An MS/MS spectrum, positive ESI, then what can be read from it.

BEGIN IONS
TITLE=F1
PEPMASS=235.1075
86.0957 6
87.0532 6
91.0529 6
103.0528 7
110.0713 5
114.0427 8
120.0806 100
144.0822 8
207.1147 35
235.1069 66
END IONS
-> Likely formula C12H14N2O3 ([M+H]+, ion C12H15N2O3+). Likely class: Carboxylic acids and derivatives. Retention time: 1.1 min.
Structure candidates for C12H14N2O3 [M+H]+, most likely first: CYCLO(-PHE-SER), O=C1NC(Cc2ccccc2)C(=O)NC1CO, p=0.14; 2-[[(2S)-2-amino-3-phenylpropanoyl]amino]prop-2-enoic acid, C=C(NC(=O)C(N)Cc1ccccc1)C(=O)O (in silico), p=0.03; none of these, p=0.83

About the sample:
Organism: Escherichia coli
MS platform: maXis 4G
Study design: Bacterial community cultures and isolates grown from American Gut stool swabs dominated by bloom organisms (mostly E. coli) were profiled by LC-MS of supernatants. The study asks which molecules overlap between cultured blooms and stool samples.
Medium: tryptic soy broth
Extract: solid-phase extraction, methanol eluate
Material: culture supernatant
Data set: AMG Bloom Attack
Repository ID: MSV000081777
